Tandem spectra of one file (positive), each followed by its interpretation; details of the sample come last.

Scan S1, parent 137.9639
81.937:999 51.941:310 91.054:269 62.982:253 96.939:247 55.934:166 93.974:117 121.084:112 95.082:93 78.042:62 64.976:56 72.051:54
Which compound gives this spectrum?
Likely inorganic or metal-containing ion. Confidence 0.65.

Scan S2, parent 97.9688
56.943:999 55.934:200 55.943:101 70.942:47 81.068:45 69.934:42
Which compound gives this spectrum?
Likely inorganic or metal-containing ion. Confidence 0.80.

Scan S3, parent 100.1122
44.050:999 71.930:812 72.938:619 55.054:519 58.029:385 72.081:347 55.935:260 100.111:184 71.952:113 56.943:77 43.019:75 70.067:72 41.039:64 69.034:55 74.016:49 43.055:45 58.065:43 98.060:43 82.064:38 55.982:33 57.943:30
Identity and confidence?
C6H14N+; most likely C6H13N as [M+H]+. No structure assigned.

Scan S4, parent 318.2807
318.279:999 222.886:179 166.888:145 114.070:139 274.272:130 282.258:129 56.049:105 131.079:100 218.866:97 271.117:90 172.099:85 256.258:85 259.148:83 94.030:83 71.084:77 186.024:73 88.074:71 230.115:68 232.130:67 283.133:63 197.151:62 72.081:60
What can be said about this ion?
Mass differences fit 2 H2O to 282.258. Low-mass fragments fit 72.081 C4H10N+, 71.084 C5H11+, 56.049 C3H6N+.

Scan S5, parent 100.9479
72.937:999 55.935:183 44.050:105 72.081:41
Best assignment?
Likely inorganic or metal-containing ion. Confidence 0.80.

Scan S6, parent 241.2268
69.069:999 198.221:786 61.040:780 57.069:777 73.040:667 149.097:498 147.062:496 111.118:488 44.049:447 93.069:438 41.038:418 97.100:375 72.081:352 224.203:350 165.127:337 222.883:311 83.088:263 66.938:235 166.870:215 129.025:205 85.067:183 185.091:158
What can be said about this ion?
Tentative formulas, best first: C14H29N2O+ 0.91. If right, neutral C14H28N2O, [M+H]+. Under C14H29N2O+: fragment formulas: 198.221 C13H28N+, 97.100 C7H13+, 93.069 C7H9+, 73.040 C2H5N2O+, 72.081 C4H10N+, 69.069 C5H9+, 57.069 C4H9+, 44.049 C2H6N+, 41.038 C3H5+. Mass differences fit HNCO to 198.221.

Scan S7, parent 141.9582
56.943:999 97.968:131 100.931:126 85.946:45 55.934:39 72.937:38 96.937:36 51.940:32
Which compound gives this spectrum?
Likely inorganic or metal-containing ion. Confidence 0.80.

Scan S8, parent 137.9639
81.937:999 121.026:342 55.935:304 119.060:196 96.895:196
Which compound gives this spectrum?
Likely inorganic or metal-containing ion. Confidence 0.65.

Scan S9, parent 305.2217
57.070:999[C4H9+] 189.126:959[C13H17O+] 245.189:292[C17H25O+] 305.222:261[C18H29N2O2+ (precursor)] 133.065:138[C9H9O+] 90.977:49 147.077:48 221.085:35
Identity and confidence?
C18H29N2O2+; most likely C18H28N2O2 as [M+H]+. No structure assigned. Confidence 0.75.

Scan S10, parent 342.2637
85.029:999[C4H5O2+] 342.261:281[C19H36NO4+ (precursor)] 60.081:222[C3H10N+] 283.187:124 67.052:40 265.789:34 248.802:32
Which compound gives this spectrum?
Tentative composition C19H36NO4+. The call may need more than this one scan. Confidence 0.59.

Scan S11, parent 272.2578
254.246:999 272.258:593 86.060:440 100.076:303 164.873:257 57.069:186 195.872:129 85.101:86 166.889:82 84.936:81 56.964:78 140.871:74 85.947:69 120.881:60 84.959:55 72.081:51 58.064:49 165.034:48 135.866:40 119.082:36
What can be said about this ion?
Tentative formulas, best first: C16H34NO2+ 0.93. If right, neutral C16H33NO2, [M+H]+. Under C16H34NO2+: fragments: 254.246 C16H32NO+, 100.076 C5H10NO+, 86.060 C4H8NO+, 85.101 C6H13+, 72.081 C4H10N+, 57.069 C4H9+. Mass differences fit H2O to 254.246.

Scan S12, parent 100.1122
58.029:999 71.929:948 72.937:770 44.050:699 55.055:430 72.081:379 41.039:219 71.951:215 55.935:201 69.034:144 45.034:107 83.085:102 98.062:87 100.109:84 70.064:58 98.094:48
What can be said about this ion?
C6H14N+; most likely C6H13N as [M+H]+. No structure assigned. Some main peaks are unassigned, so the spectrum may be mixed.

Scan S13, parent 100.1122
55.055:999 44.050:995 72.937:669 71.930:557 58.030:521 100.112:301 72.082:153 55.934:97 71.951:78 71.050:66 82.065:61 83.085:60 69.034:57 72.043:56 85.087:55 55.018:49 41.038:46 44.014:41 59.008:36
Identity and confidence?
The ion is C6H14N+. Another ion of the same compound would help confirm this.

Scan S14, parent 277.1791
235.167:999[C15H23O2+] 277.178:256[C17H25O3+ (precursor)] 57.070:183[C4H9+] 179.104:89 191.106:65[C12H15O2+] 212.829:62 129.871:51 171.115:50 73.064:50[C4H9O+] 165.088:49 203.101:39 73.084:37 107.086:37 81.067:35 113.962:34
Which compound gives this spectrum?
The ion is C17H25O3+. A better scan would help confirm this. Confidence 0.93.

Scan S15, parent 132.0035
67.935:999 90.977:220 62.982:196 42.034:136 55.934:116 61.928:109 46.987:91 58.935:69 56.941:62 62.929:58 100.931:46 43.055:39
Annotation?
Likely inorganic or metal-containing ion. Confidence 0.80.

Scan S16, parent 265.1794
57.070:999[C4H9+] 219.175:157[C15H23O+] 265.178:101[C16H25O3+ (precursor)] 209.113:82 233.080:77 67.054:60[C5H7+] 203.953:56 55.053:53[C4H7+] 41.039:46[C3H5+] 114.884:43 87.981:38 191.105:33 237.991:31
Identity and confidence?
Tentative composition C16H25O3+. The call may need more than this one scan. Confidence 0.78.

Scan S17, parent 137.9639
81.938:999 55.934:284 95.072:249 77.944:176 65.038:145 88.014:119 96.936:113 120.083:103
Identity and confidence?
Likely inorganic or metal-containing ion. Confidence 0.80.

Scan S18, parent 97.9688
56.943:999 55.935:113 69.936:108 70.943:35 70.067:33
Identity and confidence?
Likely inorganic or metal-containing ion. Confidence 0.80.

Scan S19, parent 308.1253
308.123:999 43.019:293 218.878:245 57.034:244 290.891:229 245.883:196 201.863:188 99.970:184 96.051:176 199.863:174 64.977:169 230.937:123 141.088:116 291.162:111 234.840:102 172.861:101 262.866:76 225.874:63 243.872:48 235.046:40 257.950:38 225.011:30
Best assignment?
The ion is C17H19NNaO3+. Another ion of the same compound would help confirm this. Some main peaks are unassigned, so the spectrum may be mixed.

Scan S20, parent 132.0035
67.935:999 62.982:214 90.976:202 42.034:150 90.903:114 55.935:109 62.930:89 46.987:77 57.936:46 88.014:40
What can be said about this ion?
Likely inorganic or metal-containing ion. Confidence 0.80.

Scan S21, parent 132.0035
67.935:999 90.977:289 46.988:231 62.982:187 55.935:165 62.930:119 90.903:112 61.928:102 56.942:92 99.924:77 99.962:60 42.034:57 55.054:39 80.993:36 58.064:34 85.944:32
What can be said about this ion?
Likely inorganic or metal-containing ion. Confidence 0.80.

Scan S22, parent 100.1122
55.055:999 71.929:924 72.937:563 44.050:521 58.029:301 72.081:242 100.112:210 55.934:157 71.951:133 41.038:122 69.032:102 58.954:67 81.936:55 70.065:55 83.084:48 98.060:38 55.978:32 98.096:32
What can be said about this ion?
C6H14N+; most likely C6H13N as [M+H]+. No structure assigned.

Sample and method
Organism: Homo sapiens
Mass spectrometer: 6545 Q-TOF LC/MS
Study: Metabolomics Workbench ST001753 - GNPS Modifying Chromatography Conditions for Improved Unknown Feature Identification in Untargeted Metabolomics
